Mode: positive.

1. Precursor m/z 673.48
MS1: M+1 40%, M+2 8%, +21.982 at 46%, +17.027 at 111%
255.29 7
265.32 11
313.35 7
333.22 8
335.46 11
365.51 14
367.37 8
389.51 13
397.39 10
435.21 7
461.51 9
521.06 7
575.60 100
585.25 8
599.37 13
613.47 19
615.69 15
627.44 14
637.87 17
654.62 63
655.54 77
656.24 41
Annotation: Best ion formula, uncertain: C37H70O8P+. The call may need more than this one scan. RT = 51.1 min Collision energy 35.

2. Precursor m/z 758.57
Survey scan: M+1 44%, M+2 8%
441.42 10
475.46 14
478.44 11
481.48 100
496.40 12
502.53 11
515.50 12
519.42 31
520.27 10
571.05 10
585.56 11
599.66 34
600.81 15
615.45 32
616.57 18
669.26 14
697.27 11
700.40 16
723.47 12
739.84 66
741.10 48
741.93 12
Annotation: Best ion formula, uncertain: C42H81NO8P+. The call may need more than this one scan. RT = 51.1 min Collision energy 35.

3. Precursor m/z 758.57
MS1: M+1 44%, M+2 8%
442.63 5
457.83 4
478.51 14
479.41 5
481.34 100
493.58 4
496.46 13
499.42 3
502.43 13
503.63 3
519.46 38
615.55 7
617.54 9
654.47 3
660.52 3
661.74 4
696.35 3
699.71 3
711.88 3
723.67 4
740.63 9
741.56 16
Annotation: Best ion formula, uncertain: C42H81NO8P+. The call may need more than this one scan. RT = 51.1 min Collision energy 35.

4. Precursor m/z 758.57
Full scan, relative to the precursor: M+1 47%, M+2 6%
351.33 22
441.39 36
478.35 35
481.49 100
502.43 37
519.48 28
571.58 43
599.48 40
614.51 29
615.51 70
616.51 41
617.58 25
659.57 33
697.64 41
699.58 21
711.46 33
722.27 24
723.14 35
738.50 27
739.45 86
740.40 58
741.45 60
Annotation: Best ion formula, uncertain: C42H81NO8P+. The call may need more than this one scan. RT = 51.1 min Collision energy 35.

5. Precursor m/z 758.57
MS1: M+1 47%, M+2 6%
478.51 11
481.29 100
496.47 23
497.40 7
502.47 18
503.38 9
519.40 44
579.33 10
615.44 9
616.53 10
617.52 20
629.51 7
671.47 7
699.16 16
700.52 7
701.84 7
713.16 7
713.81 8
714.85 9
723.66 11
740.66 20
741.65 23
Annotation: Best ion formula, uncertain: C42H81NO8P+. The call may need more than this one scan. Confidence 0.76. RT = 51.1 min Collision energy 35.

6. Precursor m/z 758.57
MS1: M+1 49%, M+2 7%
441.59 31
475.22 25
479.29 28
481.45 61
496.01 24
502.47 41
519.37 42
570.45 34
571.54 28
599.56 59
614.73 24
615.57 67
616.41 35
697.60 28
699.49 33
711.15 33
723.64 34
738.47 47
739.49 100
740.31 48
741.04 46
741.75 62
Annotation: Best ion formula, uncertain: C42H81NO8P+. The call may need more than this one scan. RT = 51.2 min Collision energy 35.

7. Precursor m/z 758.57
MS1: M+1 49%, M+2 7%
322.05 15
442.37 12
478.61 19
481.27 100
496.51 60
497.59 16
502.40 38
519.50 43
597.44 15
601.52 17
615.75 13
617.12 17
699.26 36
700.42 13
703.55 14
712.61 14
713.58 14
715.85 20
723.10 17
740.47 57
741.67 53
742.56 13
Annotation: Best ion formula, uncertain: C42H81NO8P+. The call may need more than this one scan. RT = 51.2 min Collision energy 35.

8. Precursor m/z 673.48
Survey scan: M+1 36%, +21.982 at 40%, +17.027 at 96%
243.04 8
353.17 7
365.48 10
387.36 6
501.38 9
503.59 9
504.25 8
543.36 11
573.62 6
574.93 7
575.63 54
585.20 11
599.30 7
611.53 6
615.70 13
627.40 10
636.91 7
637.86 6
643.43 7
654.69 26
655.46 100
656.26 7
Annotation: Best ion formula, uncertain: C37H70O8P+. The call may need more than this one scan. RT = 51.2 min Collision energy 35.

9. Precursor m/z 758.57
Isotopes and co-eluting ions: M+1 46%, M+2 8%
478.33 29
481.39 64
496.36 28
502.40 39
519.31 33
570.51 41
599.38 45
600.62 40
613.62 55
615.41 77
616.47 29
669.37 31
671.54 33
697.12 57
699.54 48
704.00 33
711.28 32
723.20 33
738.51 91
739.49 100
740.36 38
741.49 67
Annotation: Best ion formula, uncertain: C42H81NO8P+. The call may need more than this one scan. RT = 51.2 min Collision energy 35.

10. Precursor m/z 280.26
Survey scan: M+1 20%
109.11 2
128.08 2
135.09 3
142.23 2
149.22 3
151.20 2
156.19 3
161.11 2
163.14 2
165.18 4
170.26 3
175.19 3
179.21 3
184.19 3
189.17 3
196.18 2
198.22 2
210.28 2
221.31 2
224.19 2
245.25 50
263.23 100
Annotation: Best ion formula, uncertain: C18H34NO+. The call may need more than this one scan. RT = 51.2 min Collision energy 35.

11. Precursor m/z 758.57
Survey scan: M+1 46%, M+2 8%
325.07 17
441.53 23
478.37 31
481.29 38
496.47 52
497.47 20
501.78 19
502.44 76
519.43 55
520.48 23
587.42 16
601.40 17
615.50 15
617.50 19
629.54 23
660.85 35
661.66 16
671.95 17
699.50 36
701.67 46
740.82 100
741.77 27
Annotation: Best ion formula, uncertain: C42H81NO8P+. The call may need more than this one scan. RT = 51.2 min Collision energy 35.

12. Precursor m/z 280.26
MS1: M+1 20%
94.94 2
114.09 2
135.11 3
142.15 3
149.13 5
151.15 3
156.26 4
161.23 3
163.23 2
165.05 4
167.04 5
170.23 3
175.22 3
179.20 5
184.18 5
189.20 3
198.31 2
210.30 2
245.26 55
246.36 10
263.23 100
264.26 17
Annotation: Best ion formula, uncertain: C18H34NO+. The call may need more than this one scan. RT = 51.2 min Collision energy 35.

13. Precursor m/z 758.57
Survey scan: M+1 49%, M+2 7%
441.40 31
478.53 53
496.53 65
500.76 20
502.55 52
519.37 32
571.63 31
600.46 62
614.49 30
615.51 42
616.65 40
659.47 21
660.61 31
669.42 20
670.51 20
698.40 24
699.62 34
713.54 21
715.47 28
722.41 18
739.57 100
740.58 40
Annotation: Best ion formula, uncertain: C42H81NO8P+. The call may need more than this one scan. RT = 51.2 min Collision energy 35.

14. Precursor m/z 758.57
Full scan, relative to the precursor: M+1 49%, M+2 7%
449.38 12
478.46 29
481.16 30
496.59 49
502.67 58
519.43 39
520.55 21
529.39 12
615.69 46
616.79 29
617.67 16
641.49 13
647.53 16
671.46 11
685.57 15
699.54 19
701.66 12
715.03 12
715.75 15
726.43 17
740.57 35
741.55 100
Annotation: Best ion formula, uncertain: C42H81NO8P+. The call may need more than this one scan. RT = 51.2 min Collision energy 35.

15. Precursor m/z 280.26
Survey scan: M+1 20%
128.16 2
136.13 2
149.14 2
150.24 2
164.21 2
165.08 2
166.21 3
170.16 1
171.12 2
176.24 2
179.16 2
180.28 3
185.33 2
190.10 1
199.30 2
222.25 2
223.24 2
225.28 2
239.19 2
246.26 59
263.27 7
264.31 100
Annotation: Best ion formula, uncertain: C18H34NO+. The call may need more than this one scan. RT = 51.2 min Collision energy 35.

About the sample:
Listed for the study as a whole: Medicago truncatula, blank sample
Instrument: LTQ-Orbitrap XL (Thermo Fisher Scientific)
Sample: tissue: shoot; organism: Medicago truncatula; treatment: 34S-labeled; cultivar: Jemalong A17
Data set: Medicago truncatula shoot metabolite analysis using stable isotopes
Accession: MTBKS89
